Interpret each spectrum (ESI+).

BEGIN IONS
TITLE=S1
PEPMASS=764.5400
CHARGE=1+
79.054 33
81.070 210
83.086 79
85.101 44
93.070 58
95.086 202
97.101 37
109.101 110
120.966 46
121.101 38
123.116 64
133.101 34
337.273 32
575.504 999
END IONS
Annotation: C40H79NO10P+; most likely C40H75O10P as [M+NH4]+. No structure assigned. RT 5.5 min.

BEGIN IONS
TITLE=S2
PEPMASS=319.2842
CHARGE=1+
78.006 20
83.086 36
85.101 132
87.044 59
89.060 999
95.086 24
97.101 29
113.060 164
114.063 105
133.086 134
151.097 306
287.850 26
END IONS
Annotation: Likely Triethylene Glycol Monododecyl Ether, CCCCCCCCCCCCOCCOCCOCCO or a close isomer (C18H38O4, [M+H]+). RT 5.5 min.
Candidates for C18H38O4 [M+H]+, with the chance of each: 0.78 Triethylene Glycol Monododecyl Ether, CCCCCCCCCCCCOCCOCCOCCO | 0.22 something else

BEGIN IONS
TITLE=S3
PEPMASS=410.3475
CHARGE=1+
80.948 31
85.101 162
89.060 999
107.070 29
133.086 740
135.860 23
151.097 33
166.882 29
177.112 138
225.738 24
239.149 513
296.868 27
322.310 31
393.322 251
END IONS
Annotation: Assigned ions: 393.322 C21H45O6+, 239.149 C10H23O6+, 85.101 C6H13+. Tentatively 2-[2-[2-[2-(2-undecoxyethoxy)ethoxy]ethoxy]ethoxy]ethanol, CCCCCCCCCCCOCCOCCOCCOCCOCCO or a related isomer (C21H44O6, [M+NH4]+). RT 5.4 min.
Candidates for C21H44O6 [M+NH4]+, with the chance of each: 0.66 2-[2-[2-[2-(2-undecoxyethoxy)ethoxy]ethoxy]ethoxy]ethanol, CCCCCCCCCCCOCCOCCOCCOCCOCCO | 0.05 CC(C)CCCCCCCCOCCOCCOCCOCCOCCO | 0.29 something else

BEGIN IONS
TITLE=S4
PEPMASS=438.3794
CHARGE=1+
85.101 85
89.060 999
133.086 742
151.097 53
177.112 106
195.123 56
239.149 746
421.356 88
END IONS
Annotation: C23H52NO6+; most likely C23H48O6 as [M+NH4]+. No structure assigned. RT 5.6 min.
Candidates for C23H48O6 [M+NH4]+, with the chance of each: 0.20 2-[2-[2-[2-(2-tridecoxyethoxy)ethoxy]ethoxy]ethoxy]ethanol, CCCCCCCCCCCCCOCCOCCOCCOCCOCCO | 0.11 CCCCCCCCCCCC(C)OCCOCCOCCOCCOCCO (in silico) | 0.69 something else

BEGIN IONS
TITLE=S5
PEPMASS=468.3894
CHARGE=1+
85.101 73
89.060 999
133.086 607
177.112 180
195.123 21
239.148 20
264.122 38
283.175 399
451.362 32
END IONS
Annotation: C24H54NO7+; most likely C24H50O7 as [M+NH4]+. No structure assigned. RT 5.5 min.
Candidates for C24H50O7 [M+NH4]+, with the chance of each: 0.38 Hexaethylene glycol monododecyl ether, CCCCCCCCCCCCOCCOCCOCCOCCOCCOCCO | 0.05 CCCCCCCCCCC(C)OCCOCCOCCOCCOCCOCCO (in silico) | 0.57 something else

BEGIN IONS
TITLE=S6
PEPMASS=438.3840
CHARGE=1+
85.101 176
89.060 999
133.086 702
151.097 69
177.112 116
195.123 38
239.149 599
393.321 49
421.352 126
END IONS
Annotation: Small ions: 151.097 C6H15O4+, 133.086 C6H13O3+, 89.060 C4H9O2+, 85.101 C6H13+. Often a marker: 133.086 (polyethylene glycol unit), 89.060 (polyethylene glycol unit); isomers are possible. RT 5.5 min.

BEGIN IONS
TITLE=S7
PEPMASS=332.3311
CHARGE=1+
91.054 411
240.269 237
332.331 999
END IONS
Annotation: Benzyl-dimethyl-tetradecylammonium, CCCCCCCCCCCCCC[N+](C)(C)Cc1ccccc1 or a close isomer (C23H42N, [M]+). RT 5.4 min.
Candidates for C23H42N [M]+, with the chance of each: 0.97 Benzyl-dimethyl-tetradecylammonium, CCCCCCCCCCCCCC[N+](C)(C)Cc1ccccc1 | 0.03 something else

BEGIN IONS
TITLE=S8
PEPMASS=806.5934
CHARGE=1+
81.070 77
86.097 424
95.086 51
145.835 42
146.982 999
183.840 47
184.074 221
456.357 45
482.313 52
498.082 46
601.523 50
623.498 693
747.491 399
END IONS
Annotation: Small ions: 95.086 C7H11+, 86.097 C5H12N+, 81.070 C6H9+. RT 5.7 min.

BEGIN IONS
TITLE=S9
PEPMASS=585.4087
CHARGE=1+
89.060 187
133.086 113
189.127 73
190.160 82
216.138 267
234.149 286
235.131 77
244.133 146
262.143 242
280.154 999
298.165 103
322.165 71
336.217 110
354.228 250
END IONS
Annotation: Small ions: 133.086 C6H13O3+, 89.060 C4H9O2+. Often a marker: 89.060 (polyethylene glycol unit); isomers are possible. RT 5.7 min.

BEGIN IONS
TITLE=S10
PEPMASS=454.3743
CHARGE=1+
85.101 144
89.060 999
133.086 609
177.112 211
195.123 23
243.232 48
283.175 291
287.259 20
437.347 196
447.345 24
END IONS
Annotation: Mass differences fit NH3 to 437.347. Tentatively CCCCCCCCCCCOCCOCCOCCOCCOCCOCCO or a related isomer (C23H48O7, [M+NH4]+). RT 5.4 min.
Candidates for C23H48O7 [M+NH4]+, with the chance of each: 0.66 CCCCCCCCCCCOCCOCCOCCOCCOCCOCCO | 0.34 something else

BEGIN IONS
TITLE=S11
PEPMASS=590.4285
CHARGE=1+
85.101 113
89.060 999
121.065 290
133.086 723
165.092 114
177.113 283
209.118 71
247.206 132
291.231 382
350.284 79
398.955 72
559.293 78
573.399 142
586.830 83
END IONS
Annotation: Peaks explained: 573.399 C31H57O9+, 291.231 C19H31O2+, 247.206 C17H27O+, 121.065 C8H9O+. Tentatively CCCCCCCCCc1ccc(OCCOCCOCCOCCOCCOCCOCCOCCO)cc1 or a related isomer (C31H56O9, [M+NH4]+). RT 5.4 min.
Candidates for C31H56O9 [M+NH4]+, with the chance of each: 0.30 CCCCCCCCCc1ccc(OCCOCCOCCOCCOCCOCCOCCOCCO)cc1 | 0.20 CCCCCCC(C)(C)c1ccc(OCCOCCOCCOCCOCCOCCOCCOCCO)cc1 | 0.50 something else

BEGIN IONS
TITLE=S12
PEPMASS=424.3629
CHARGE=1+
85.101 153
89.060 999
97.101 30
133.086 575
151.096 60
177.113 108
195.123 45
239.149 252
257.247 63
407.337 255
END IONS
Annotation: Mass differences fit NH3 to 407.337. Likely Laureth-5, CCCCCCCCCCCCOCCOCCOCCOCCOCCO or a close isomer (C22H46O6, [M+NH4]+). RT 5.5 min.
Candidates for C22H46O6 [M+NH4]+, with the chance of each: 0.82 Laureth-5, CCCCCCCCCCCCOCCOCCOCCOCCOCCO | 0.18 something else

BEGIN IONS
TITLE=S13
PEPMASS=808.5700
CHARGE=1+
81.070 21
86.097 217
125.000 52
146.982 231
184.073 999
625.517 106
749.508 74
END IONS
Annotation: Ion formula probably C42H83NO11P+. RT 5.6 min.
Candidates for C42H82NO11P [M+H]+, with the chance of each: 0.12 CCCCCCCCCCCCCCCC(=O)OCC(COP(=O)([O-])OCC[N+](C)(C)C)OC(=O)CCCCCCCC1OOC(CCCCCCCC)O1 | 0.88 something else

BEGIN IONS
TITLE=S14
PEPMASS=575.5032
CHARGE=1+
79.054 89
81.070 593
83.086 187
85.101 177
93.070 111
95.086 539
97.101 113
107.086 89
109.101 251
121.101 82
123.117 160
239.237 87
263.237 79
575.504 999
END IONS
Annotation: Ion formula probably C37H67O4+. This spectrum alone may not be enough to confirm it. RT 5.3 min.

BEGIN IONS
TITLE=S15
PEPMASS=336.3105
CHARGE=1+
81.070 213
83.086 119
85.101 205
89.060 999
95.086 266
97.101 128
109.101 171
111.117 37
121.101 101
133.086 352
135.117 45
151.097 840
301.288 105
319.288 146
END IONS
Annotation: Likely Triethylene Glycol Monododecyl Ether, CCCCCCCCCCCCOCCOCCOCCO or a close isomer (C18H38O4, [M+NH4]+). RT 5.5 min.
Candidates for C18H38O4 [M+NH4]+, with the chance of each: 0.78 Triethylene Glycol Monododecyl Ether, CCCCCCCCCCCCOCCOCCOCCO | 0.03 2-[2-[2-(3-methylundecoxy)ethoxy]ethoxy]ethanol, CCCCCCCCC(C)CCOCCOCCOCCO | 0.19 something else

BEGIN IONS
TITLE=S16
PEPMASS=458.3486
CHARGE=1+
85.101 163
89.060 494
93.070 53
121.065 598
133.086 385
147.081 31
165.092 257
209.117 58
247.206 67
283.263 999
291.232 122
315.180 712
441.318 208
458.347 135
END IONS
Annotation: Fragments: 315.180 C16H27O6+, 283.263 C18H35O2+. Tentatively CCCCCCCCCc1ccc(OCCOCCOCCOCCOCCO)cc1 or a related isomer (C25H44O6, [M+NH4]+). RT 5.4 min.
Candidates for C25H44O6 [M+NH4]+, with the chance of each: 0.28 CCCCCCC(C)(C)c1ccc(OCCOCCOCCOCCOCCO)cc1 | 0.14 CCCCCCCCCc1ccc(OCCOCCOCCOCCOCCO)cc1 | 0.58 something else

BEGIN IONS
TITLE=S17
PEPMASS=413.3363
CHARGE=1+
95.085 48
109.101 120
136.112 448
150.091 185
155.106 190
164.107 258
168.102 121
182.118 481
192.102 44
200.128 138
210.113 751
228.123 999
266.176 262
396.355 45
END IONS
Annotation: Fragments: 228.123 C11H18NO4+, 210.113 C11H16NO3+, 182.118 C10H16NO2+, 164.107 C10H14NO+, 155.106 C9H15O2+, 136.112 C9H14N+. Ion formula probably C23H45N2O4+. RT 5.7 min.

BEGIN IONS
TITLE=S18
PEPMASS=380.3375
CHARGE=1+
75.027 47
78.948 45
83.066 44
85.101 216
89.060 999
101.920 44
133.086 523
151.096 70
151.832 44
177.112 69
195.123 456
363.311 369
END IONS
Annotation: Mass differences fit NH3 to 363.311. Likely 3,6,9,12-Tetraoxatetracosan-1-ol, CCCCCCCCCCCCOCCOCCOCCOCCO or a close isomer (C20H42O5, [M+NH4]+). RT 5.5 min.
Candidates for C20H42O5 [M+NH4]+, with the chance of each: 0.82 3,6,9,12-Tetraoxatetracosan-1-ol, CCCCCCCCCCCCOCCOCCOCCOCCO | 0.06 2-[2-[2-[2-(3-methylundecoxy)ethoxy]ethoxy]ethoxy]ethanol, CCCCCCCCC(C)CCOCCOCCOCCOCCO | 0.12 something else

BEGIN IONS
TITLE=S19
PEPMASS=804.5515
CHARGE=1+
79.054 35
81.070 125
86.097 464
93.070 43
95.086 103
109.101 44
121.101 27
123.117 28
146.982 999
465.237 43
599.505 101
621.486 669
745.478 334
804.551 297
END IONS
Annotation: Mass differences fit C3H9N to 745.478. Assigned ions: 745.478 C41H71NaO8P+, 599.505 C39H67O4+, 146.982 C2H5NaO4P+, 95.086 C7H11+, 86.097 C5H12N+, 81.070 C6H9+. A weak lead: PC 36:4, C44H80NO8P, [M+Na]+. RT 5.6 min.

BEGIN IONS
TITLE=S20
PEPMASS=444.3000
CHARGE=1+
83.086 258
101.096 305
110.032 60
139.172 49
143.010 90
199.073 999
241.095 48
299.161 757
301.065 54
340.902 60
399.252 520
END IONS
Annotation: Small ions: 101.096 C6H13O+, 83.086 C6H11+. RT 5.3 min.

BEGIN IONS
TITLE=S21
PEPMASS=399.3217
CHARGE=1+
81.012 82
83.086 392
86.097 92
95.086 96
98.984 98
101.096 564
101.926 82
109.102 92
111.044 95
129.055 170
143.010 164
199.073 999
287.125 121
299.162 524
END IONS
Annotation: Ion formula probably C22H43N2O4+. This spectrum alone may not be enough to confirm it. RT 5.5 min.

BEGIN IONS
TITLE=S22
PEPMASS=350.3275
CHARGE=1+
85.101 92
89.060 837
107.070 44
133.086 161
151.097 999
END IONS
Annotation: Tentatively 2-[2-(2-tridecoxyethoxy)ethoxy]ethanol, CCCCCCCCCCCCCOCCOCCOCCO or a related isomer (C19H40O4, [M+NH4]+). RT 5.6 min.
Candidates for C19H40O4 [M+NH4]+, with the chance of each: 0.50 2-[2-(2-tridecoxyethoxy)ethoxy]ethanol, CCCCCCCCCCCCCOCCOCCOCCO | 0.09 2-[2-(2-tridecan-2-yloxyethoxy)ethoxy]ethanol, CCCCCCCCCCCC(C)OCCOCCOCCO | 0.41 something else

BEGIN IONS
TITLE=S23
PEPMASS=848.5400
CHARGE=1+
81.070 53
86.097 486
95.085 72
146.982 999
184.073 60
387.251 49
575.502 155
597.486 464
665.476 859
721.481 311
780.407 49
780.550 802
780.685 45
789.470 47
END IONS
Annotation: Main product ions: 789.470 C42H71NaO10P+, 146.982 C2H5NaO4P+, 95.085 C7H11+, 86.097 C5H12N+, 81.070 C6H9+. Ion formula probably C45H80NNaO10P+. RT 5.5 min.

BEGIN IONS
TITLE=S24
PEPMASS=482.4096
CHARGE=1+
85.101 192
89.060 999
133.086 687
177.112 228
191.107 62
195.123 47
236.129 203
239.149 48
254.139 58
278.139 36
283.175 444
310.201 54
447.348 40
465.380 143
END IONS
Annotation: Small ions: 133.086 C6H13O3+, 89.060 C4H9O2+, 85.101 C6H13+. Often a marker: 133.086 (polyethylene glycol unit), 89.060 (polyethylene glycol unit); isomers are possible. RT 5.5 min.

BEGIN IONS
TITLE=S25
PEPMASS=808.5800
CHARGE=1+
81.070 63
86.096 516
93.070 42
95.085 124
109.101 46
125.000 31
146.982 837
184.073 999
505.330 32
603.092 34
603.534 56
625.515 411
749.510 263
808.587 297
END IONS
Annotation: Main product ions: 146.982 C2H5NaO4P+, 86.096 C5H12N+. Ion formula probably C44H84NNaO8P+. RT 5.5 min.

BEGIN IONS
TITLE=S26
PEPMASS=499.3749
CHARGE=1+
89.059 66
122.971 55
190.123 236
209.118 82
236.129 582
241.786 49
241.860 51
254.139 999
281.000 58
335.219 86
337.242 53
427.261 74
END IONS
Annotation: C27H51N2O6+; most likely C27H47NO6 as [M+NH4]+. No structure assigned. This ion alone may not settle the call. RT 5.7 min.

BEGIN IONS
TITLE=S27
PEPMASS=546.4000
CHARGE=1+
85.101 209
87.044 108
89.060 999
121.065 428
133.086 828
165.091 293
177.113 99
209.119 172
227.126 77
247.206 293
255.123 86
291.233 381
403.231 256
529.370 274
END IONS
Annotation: Tentatively CCCCCCCCCc1ccc(OCCOCCOCCOCCOCCOCCOCCO)cc1 or a related isomer (C29H52O8, [M+NH4]+). Likely class: Benzene and substituted derivatives. RT 5.4 min.
Candidates for C29H52O8 [M+NH4]+, with the chance of each: 0.22 CCCCCCCCCc1ccc(OCCOCCOCCOCCOCCOCCOCCO)cc1 | 0.18 CCCCCCC(C)(C)c1ccc(OCCOCCOCCOCCOCCOCCOCCO)cc1 | 0.60 something else

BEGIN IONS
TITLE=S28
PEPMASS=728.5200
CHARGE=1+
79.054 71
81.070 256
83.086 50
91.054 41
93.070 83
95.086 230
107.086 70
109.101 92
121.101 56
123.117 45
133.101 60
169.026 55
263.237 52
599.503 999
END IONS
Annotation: Main product ions: 599.503 C39H67O4+, 95.086 C7H11+, 81.070 C6H9+. Likely CCCCCC=CCC=CCCCCCCCC(=O)OCC(COP(=O)(O)OC)OC(=O)CCCCCCCC=CCC=CCCCCC or a close isomer (C40H71O8P, [M+NH4]+). RT 5.4 min.
Candidates for C40H71O8P [M+NH4]+, with the chance of each: 0.74 CCCCCC=CCC=CCCCCCCCC(=O)OCC(COP(=O)(O)OC)OC(=O)CCCCCCCC=CCC=CCCCCC | 0.03 CCC=CCC=CCC=CCCCCCCCCCC(=O)OC(COC(=O)CCCCCCCC=CCCCCCC)COP(=O)(O)OC | 0.23 something else

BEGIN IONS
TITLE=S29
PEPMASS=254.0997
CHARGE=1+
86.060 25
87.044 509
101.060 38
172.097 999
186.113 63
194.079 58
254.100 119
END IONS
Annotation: [M+Na]+ of C10H17NO5; best candidate, uncertain: 2-[acetyl(2-acetyloxyethyl)amino]ethyl acetate, CC(=O)OCCN(CCOC(C)=O)C(C)=O. RT 5.6 min.
Candidates for C10H17NO5 [M+Na]+, with the chance of each: 0.65 2-[acetyl(2-acetyloxyethyl)amino]ethyl acetate, CC(=O)OCCN(CCOC(C)=O)C(C)=O | 0.35 something else

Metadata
Acquired on: Q-Exactive
Run type: blank
Project: Corn Time Laps II
Keywords: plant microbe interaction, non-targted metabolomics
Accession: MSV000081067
